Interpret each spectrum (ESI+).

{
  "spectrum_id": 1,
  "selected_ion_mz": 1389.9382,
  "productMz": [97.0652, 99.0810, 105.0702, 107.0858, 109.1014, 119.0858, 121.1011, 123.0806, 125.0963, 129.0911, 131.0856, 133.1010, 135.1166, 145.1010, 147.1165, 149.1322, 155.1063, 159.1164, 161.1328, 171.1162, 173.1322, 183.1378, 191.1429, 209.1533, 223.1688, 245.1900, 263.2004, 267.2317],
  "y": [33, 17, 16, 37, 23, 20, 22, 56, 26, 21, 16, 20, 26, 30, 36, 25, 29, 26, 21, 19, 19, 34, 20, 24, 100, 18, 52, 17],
  "label": ["C6H9O+", "C6H11O+", "C8H9+", "C8H11+", "C8H13+", "C9H11+", "C9H13+", "C8H11O+", "C8H13O+", "C7H13O2+", "C10H11+", "C10H13+", "C10H15+", "C11H13+", "C11H15+", "C11H17+", "C9H15O2+", "", "C12H17+", "", "", "C11H19O2+", "C13H19O+", "", "", "C17H25O+", "", ""]
}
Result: Ion formula probably C78H133O20+. Eluted at 17.1 min.

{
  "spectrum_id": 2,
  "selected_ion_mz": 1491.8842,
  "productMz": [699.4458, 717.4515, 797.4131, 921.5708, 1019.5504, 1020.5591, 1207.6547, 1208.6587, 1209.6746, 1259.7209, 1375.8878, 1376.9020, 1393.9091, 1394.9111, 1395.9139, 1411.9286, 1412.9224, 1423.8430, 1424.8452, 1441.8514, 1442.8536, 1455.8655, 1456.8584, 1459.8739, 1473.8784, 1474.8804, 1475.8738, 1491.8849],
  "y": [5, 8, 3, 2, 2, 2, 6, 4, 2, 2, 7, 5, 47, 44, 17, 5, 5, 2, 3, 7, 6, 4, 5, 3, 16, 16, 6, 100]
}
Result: Mass differences fit H2O to 1473.8784, H3PO4 to 1393.9091. No formula scored well. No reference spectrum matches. Eluted at 17.1 min.

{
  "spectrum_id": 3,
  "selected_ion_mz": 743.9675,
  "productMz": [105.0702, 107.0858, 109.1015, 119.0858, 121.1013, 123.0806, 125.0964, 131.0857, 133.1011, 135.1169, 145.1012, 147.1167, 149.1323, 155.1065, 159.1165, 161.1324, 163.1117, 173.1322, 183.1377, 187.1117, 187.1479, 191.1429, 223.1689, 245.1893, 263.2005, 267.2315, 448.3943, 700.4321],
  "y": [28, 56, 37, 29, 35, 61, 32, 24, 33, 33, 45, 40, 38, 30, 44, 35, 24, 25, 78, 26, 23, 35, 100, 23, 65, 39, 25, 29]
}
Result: Fragments with one fitting formula: 147.1167 C11H15+, 145.1012 C11H13+, 135.1169 C10H15+, 133.1011 C10H13+, 131.0857 C10H11+, 125.0964 C8H13O+, 121.1013 C9H13+, 119.0858 C9H11+, 109.1015 C8H13+, 107.0858 C8H11+, 105.0702 C8H9+. No formula scored well. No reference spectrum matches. Eluted at 17.1 min.

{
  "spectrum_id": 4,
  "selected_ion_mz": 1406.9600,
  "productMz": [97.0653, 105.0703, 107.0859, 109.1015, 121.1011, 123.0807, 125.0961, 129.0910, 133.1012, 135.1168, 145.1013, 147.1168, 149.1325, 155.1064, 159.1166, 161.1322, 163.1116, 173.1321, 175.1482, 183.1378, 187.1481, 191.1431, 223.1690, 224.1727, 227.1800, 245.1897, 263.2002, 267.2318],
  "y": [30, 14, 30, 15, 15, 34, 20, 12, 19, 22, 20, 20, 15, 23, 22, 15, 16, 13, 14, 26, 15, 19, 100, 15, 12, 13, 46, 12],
  "label": ["C6H9O+", "C8H9+", "C8H11+", "C8H13+", "C9H13+", "C8H11O+", "C8H13O+", "C7H13O2+", "C10H13+", "C10H15+", "C11H13+", "C11H15+", "C11H17+", "C9H15O2+", "C12H15+", "C12H17+", "C11H15O+", "", "C13H19+", "C11H19O2+", "C14H19+", "C13H19O+", "", "", "C17H23+", "", "", "C17H31O2+"]
}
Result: Ion formula probably C78H136NO20+. Eluted at 17.1 min.

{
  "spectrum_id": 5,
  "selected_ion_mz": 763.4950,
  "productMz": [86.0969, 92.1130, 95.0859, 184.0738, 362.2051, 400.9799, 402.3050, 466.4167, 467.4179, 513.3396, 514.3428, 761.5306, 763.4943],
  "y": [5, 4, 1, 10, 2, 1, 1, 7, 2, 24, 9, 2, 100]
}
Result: Fragments with one fitting formula: 95.0859 C7H11+, 86.0969 C5H12N+. No formula scored well. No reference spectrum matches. Eluted at 17.1 min.

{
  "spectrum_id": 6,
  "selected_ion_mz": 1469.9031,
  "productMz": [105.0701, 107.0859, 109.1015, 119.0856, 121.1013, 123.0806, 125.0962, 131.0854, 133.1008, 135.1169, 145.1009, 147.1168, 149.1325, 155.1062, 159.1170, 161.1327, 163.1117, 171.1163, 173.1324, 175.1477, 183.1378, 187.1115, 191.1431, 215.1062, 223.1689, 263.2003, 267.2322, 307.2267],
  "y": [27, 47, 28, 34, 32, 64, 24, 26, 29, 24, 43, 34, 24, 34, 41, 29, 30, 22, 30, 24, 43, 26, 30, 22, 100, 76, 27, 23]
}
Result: Fragments with one fitting formula: 161.1327 C12H17+, 159.1170 C12H15+, 149.1325 C11H17+, 147.1168 C11H15+, 135.1169 C10H15+, 131.0854 C10H11+, 121.1013 C9H13+, 119.0856 C9H11+, 109.1015 C8H13+, 107.0859 C8H11+, 105.0701 C8H9+. No formula scored well. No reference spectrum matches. Eluted at 17.1 min.

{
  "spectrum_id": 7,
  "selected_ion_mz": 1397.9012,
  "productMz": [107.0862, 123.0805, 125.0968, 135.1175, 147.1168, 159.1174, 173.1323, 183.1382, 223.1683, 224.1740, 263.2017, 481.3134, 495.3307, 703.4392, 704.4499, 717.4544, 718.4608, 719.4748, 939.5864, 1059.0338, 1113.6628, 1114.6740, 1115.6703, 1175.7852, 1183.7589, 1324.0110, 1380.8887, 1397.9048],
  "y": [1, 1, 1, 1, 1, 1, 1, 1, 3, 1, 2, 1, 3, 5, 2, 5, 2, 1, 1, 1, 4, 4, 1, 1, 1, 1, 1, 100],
  "label": ["C8H11+", "C8H11O+", "C8H13O+", "C10H15+", "C11H15+", "C12H15+", "C13H17+", "C11H19O2+", "C12H24NaO2+", "", "C17H27O2+", "", "C26H48NaO7+", "", "", "", "", "", "", "", "", "C58H98O20+•", "", "", "C67H107O17+", "", "", "C77H130NaO20+ precursor"]
}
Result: Ion formula probably C77H130NaO20+. This scan alone may not settle the call. Eluted at 17.1 min.

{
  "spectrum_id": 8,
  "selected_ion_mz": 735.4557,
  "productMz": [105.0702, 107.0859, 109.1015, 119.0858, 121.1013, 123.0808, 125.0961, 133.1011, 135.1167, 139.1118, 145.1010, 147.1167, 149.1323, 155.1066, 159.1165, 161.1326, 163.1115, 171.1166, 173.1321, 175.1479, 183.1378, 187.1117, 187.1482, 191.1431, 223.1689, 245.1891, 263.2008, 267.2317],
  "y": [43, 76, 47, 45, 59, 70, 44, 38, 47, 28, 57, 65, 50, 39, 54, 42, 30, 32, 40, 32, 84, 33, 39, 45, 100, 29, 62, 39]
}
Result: Fragments with one fitting formula: 161.1326 C12H17+, 147.1167 C11H15+, 135.1167 C10H15+, 133.1011 C10H13+, 123.0808 C8H11O+, 121.1013 C9H13+, 119.0858 C9H11+, 109.1015 C8H13+, 107.0859 C8H11+, 105.0702 C8H9+. No formula scored well. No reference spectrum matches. Eluted at 17.1 min.

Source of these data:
Sample origin: Theonella swinhoei
Instrument: Q Exactive
Preparation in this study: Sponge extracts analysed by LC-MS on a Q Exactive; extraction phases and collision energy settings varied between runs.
Material: sponge tissue
Study: Theonella swinhoei (white chemotype)
Repository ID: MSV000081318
